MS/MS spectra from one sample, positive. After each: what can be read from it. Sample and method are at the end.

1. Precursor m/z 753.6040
121.102 -- 96
135.117 -- 170 = C10H15+
147.118 -- 39
149.134 -- 169
161.134 -- 47
163.148 -- 77 = C12H19+
181.124 -- 56
183.132 -- 44
195.141 -- 106
203.176 -- 55
209.152 -- 50 = C13H21O2+
217.194 -- 66 = C16H25+
249.185 -- 102 = C16H25O2+
263.201 -- 50 = C17H27O2+
341.284 -- 137 = C24H37O+
342.285 -- 40
359.294 -- 999 = C24H39O2+
360.296 -- 156
Interpretation: Ion formula C48H81O6+; adduct and structure open. This scan alone may not settle the call. Elutes at 5.2 min.

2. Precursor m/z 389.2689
131.085 -- 23
145.101 -- 52 = C11H13+
147.116 -- 57 = C11H15+
159.117 -- 24
161.133 -- 22
165.128 -- 24
213.164 -- 23
307.241 -- 30
325.252 -- 425 = C23H33O+ (loss of CH2O2 + H2O)
326.256 -- 111
327.261 -- 21
335.238 -- 31
353.248 -- 254 = C24H33O2+ (loss of 2 H2O)
354.253 -- 56
371.259 -- 999 = C24H35O3+ (loss of H2O)
372.262 -- 239
373.268 -- 33
389.269 -- 55 = precursor
Interpretation: Tentatively 3,12-Diketocholanic acid, CC(CCC(=O)O)C1CCC2C3CCC4CC(=O)CCC4(C)C3CC(=O)C12C or a related isomer (C24H36O4, [M+H]+). Elutes at 3.9 min.
Possible structures for C24H36O4 [M+H]+ (probability): 3,12-Diketocholanic acid, CC(CCC(=O)O)C1CCC2C3CCC4CC(=O)CCC4(C)C3CC(=O)C12C (32%); 7,12-Dioxo-5beta-cholan-24-oic acid, CC(CCC(=O)O)C1CCC2C3C(=O)CC4CCCCC4(C)C3CC(=O)C12C (5%); none of these (63%)

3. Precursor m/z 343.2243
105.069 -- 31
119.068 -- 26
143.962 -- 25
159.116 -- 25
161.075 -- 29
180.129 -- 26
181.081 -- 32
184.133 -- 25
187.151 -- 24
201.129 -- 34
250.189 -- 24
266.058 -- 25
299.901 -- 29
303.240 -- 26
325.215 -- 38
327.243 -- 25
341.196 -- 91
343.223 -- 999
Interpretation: Best ion formula, uncertain: C20H32NaO3+. This scan alone may not settle the call. Elutes at 4.7 min.

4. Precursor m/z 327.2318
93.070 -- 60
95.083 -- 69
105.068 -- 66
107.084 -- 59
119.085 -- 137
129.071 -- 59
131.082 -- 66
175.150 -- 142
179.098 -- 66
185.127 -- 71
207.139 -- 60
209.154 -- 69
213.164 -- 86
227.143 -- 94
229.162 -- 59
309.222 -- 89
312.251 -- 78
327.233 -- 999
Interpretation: Ion formula C22H31O2+; adduct and structure open. Elutes at 5.0 min.

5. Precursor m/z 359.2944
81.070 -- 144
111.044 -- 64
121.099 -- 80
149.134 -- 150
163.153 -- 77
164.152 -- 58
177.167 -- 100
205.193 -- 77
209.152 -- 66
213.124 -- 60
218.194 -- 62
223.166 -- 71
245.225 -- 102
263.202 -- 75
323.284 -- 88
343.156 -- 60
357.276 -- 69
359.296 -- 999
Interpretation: Fragments with one fitting formula: 111.044 C6H7O2+, 81.070 C6H9+. Elutes at 5.2 min.

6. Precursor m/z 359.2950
93.069 -- 53 = C7H9+
95.087 -- 78
123.117 -- 50 = C9H15+
135.114 -- 140
149.131 -- 83 = C11H17+
163.148 -- 111 = C12H19+
177.164 -- 116 = C13H21+
181.122 -- 100 = C11H17O2+
189.163 -- 67 = C14H21+
195.138 -- 149 = C12H19O2+
209.151 -- 126
245.226 -- 64 = C18H29+
249.184 -- 104 = C16H25O2+
263.202 -- 79
323.272 -- 77 = C24H35+ (loss of 2 H2O)
341.285 -- 79
342.286 -- 57
359.295 -- 999 = precursor
Interpretation: [M+H-H2O]+ of C24H40O3; best candidate, uncertain: Lithocholic acid, CC(CCC(=O)O)C1CCC2C3CCC4CC(O)CCC4(C)C3CCC12C. Likely class: Steroids and steroid derivatives. Elutes at 5.2 min.
Possible structures for C24H40O3 [M+H-H2O]+ (probability): Lithocholic acid, CC(CCC(=O)O)C1CCC2C3CCC4CC(O)CCC4(C)C3CCC12C (52%); CC(CCC(=O)O)C1CCC2C3CCC4(O)CCCCC4(C)C3CCC12C (4%); CC(CCC(=O)O)C1CCC2C3CCC4CCCC(O)C4(C)C3CCC12C (4%); none of these (40%)

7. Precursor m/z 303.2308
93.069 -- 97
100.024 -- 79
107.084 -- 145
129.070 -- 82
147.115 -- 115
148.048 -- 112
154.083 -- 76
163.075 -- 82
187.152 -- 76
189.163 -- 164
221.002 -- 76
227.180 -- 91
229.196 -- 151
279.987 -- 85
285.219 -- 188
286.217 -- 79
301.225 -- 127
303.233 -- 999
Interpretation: Ion formula C20H31O2+; adduct and structure open. Elutes at 4.8 min.

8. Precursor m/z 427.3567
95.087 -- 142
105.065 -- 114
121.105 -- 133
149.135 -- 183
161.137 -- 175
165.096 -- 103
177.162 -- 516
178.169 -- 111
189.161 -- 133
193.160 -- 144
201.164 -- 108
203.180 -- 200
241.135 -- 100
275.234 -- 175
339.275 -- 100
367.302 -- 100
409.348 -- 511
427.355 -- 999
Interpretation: Ion formula C29H47O2+; adduct and structure open. Elutes at 5.5 min.

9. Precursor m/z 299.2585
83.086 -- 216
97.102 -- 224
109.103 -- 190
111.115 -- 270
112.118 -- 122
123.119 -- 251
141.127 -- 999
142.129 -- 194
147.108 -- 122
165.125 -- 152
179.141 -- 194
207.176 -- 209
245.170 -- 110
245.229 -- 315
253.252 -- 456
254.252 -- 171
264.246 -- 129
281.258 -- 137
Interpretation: Ion formula C18H35O3+; adduct and structure open. Elutes at 5.7 min.

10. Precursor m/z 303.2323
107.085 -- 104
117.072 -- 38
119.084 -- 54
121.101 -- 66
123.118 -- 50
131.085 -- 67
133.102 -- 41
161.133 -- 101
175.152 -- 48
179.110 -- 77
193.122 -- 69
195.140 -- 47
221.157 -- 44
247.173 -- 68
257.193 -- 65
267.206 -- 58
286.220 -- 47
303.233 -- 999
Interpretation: Ion formula C20H31O2+; adduct and structure open. Elutes at 5.9 min.

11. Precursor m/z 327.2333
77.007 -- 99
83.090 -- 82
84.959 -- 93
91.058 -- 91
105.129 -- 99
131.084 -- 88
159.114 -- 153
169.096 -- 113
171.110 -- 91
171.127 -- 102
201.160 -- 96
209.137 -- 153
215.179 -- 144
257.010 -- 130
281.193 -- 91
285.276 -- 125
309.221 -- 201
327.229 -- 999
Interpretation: Best ion formula, uncertain: C22H31O2+. This scan alone may not settle the call. Elutes at 5.0 min.

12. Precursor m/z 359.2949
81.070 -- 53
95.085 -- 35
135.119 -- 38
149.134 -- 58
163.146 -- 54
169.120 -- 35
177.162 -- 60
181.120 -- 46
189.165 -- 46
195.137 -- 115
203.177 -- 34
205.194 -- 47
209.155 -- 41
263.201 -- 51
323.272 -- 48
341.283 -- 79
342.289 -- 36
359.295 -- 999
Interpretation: [M+H-H2O]+ of C24H40O3; best candidate, uncertain: Lithocholic acid, CC(CCC(=O)O)C1CCC2C3CCC4CC(O)CCC4(C)C3CCC12C. Elutes at 5.2 min.

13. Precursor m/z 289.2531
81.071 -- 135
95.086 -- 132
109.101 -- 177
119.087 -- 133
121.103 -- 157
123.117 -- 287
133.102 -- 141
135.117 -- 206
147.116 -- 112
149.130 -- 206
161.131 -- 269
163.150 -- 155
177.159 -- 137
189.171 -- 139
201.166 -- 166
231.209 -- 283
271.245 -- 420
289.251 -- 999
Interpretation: Ion formula C20H33O+; adduct and structure open. Elutes at 4.9 min.

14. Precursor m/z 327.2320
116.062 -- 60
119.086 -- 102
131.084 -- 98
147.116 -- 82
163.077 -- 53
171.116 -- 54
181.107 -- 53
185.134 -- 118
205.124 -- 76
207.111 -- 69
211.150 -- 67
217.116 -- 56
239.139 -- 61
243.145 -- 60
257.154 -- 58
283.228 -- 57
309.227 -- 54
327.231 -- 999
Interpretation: Ion formula C22H31O2+; adduct and structure open. Elutes at 5.0 min.

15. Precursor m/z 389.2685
145.100 -- 81 = C11H13+
147.116 -- 203 = C11H15+
159.116 -- 50 = C12H15+
161.132 -- 42 = C12H17+
165.128 -- 37
197.135 -- 56
199.149 -- 40
213.160 -- 55
307.242 -- 76 = C23H31+ (loss of CH6O4)
325.254 -- 670
326.256 -- 214
335.234 -- 53 = C24H31O+ (loss of 3 H2O)
336.238 -- 38
353.247 -- 289 = C24H33O2+ (loss of 2 H2O)
354.250 -- 77
371.259 -- 999 = C24H35O3+ (loss of H2O)
372.262 -- 206
387.216 -- 42
Interpretation: C24H37O4+; most likely C24H36O4 as [M+H]+. No structure assigned. This scan alone may not settle the call. Elutes at 4.0 min.
Possible structures for C24H36O4 [M+H]+ (probability): 3,12-Diketocholanic acid, CC(CCC(=O)O)C1CCC2C3CCC4CC(=O)CCC4(C)C3CC(=O)C12C (30%); 7,12-Dioxo-5beta-cholan-24-oic acid, CC(CCC(=O)O)C1CCC2C3C(=O)CC4CCCCC4(C)C3CC(=O)C12C (17%); 3beta-Hydroxy-11-oxo-5beta-chol-8-en-24-oic Acid, CC(CCC(=O)O)C1CCC2C3=C(C(=O)CC21C)C1(C)CCC(O)CC1CC3 (12%); 3alpha-Hydroxy-15-oxo-5beta-chol-8-en-24-oic Acid, CC(CCC(=O)O)C1CC(=O)C2C3=C(CCC21C)C1(C)CCC(O)CC1CC3 (7%); 3alpha-Hydroxy-12-oxo-5beta-chol-8-en-24-oic Acid, CC(CCC(=O)O)C1CCC2C3=C(CC(=O)C21C)C1(C)CCC(O)CC1CC3 (3%); none of these (31%)

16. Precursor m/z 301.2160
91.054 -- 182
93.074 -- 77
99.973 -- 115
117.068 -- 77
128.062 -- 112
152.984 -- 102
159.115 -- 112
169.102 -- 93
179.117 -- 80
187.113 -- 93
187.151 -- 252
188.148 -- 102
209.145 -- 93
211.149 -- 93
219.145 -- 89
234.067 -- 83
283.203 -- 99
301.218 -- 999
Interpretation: Fragments with one fitting formula: 91.054 C7H7+. Possible markers: 91.054 (benzyl or tropylium). Elutes at 4.5 min.

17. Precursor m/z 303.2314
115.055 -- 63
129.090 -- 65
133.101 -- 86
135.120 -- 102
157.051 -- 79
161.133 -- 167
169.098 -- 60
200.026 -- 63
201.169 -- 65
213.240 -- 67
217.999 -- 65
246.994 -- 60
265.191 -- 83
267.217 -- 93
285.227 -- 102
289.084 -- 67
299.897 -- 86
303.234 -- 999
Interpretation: Fragments with one fitting formula: 133.101 C10H13+. Elutes at 4.8 min.

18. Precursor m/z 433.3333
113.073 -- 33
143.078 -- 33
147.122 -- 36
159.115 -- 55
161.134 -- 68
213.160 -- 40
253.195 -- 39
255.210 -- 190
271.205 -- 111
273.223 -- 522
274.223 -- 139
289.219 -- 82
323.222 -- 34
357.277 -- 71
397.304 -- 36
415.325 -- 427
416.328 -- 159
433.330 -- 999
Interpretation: Best ion formula, uncertain: C27H45O4+. Elutes at 5.3 min.

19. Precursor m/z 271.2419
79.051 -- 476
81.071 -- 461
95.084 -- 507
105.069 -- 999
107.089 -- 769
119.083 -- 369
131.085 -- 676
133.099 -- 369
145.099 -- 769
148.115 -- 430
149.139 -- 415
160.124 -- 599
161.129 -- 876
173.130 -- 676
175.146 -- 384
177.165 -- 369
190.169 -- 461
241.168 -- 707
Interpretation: Fragments with one fitting formula: 131.085 C10H11+, 105.069 C8H9+, 81.071 C6H9+. Elutes at 4.9 min.

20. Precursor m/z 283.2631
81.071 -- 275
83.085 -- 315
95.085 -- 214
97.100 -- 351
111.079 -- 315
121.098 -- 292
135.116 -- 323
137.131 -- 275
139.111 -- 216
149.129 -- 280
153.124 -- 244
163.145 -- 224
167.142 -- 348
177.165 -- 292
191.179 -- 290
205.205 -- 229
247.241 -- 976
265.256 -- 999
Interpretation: C18H35O2+; most likely C18H34O2 as [M+H]+. No structure assigned. Elutes at 5.4 min.

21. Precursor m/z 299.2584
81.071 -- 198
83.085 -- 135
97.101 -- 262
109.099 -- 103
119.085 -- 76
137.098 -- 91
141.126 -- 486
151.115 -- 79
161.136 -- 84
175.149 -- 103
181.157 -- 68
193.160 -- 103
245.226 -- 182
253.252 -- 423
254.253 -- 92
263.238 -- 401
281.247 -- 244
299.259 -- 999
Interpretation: Precursor loses H2O to 281.247, CH2O2 to 253.252, 3 H2O to 245.226. Fragments with one fitting formula: 97.101 C7H13+, 83.085 C6H11+. Elutes at 5.6 min.

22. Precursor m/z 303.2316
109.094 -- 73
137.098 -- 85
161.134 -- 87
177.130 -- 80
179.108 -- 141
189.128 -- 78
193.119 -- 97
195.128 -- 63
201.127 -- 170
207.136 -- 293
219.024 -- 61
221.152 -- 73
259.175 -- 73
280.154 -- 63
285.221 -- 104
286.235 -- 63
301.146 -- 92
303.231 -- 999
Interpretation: Ion formula C20H31O2+; adduct and structure open. Elutes at 5.0 min.

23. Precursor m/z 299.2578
81.070 -- 62 = C6H9+
83.085 -- 60 = C6H11+
97.102 -- 161
111.115 -- 72
141.128 -- 328 = C9H17O+
142.132 -- 58
165.128 -- 63
179.141 -- 64
179.181 -- 67
181.156 -- 62
193.158 -- 67
245.227 -- 267 = C18H29+ (loss of 3 H2O)
253.252 -- 349 = C17H33O+ (loss of CH2O2)
254.255 -- 60
263.236 -- 214 = C18H31O+ (loss of 2 H2O)
281.247 -- 241 = C18H33O2+ (loss of H2O)
282.249 -- 66
299.258 -- 999 = precursor
Interpretation: C18H35O3+; most likely C18H34O3 as [M+H]+. No structure assigned. This scan alone may not settle the call. Elutes at 5.6 min.
Possible structures for C18H34O3 [M+H]+ (probability): 10-Oxooctadecanoic acid, CCCCCCCCC(=O)CCCCCCCCC(=O)O (37%); 8-oxo-octadecanoic acid, CCCCCCCCCCC(=O)CCCCCCC(=O)O (3%); 11-Oxooctadecanoic acid, CCCCCCCC(=O)CCCCCCCCCC(=O)O (3%); none of these (57%)

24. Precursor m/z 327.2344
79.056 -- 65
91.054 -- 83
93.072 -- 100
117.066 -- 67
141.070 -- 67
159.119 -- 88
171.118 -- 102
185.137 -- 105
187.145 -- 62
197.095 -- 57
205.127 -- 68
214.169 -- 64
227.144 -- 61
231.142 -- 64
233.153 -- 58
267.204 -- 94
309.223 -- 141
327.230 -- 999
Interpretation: Precursor loses H2O to 309.223. Fragments with one fitting formula: 91.054 C7H7+. Possible markers: 91.054 (benzyl or tropylium). Elutes at 4.9 min.

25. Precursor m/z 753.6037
95.087 -- 97
135.116 -- 156 = C10H15+
149.134 -- 131
151.113 -- 52
163.149 -- 118
169.121 -- 74 = C10H17O2+
177.163 -- 50 = C13H21+
191.141 -- 89 = C13H19O+
191.180 -- 87 = C14H23+
195.139 -- 138
205.199 -- 57
235.174 -- 79
249.183 -- 62 = C16H25O2+
263.197 -- 88
323.277 -- 88
341.282 -- 165 = C24H37O+
359.294 -- 999 = C24H39O2+
360.297 -- 257
Interpretation: Ion formula C48H81O6+; adduct and structure open. This scan alone may not settle the call. Elutes at 5.2 min.

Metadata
Source: Homo sapiens
Mass spectrometer: maXis
Method: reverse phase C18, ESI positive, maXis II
Clinical group: liver cirrhosis
Material: feces
Extract: methanol-water (1:1)
Study: twin study
Tags: fecal, NAFLD, twins
MassIVE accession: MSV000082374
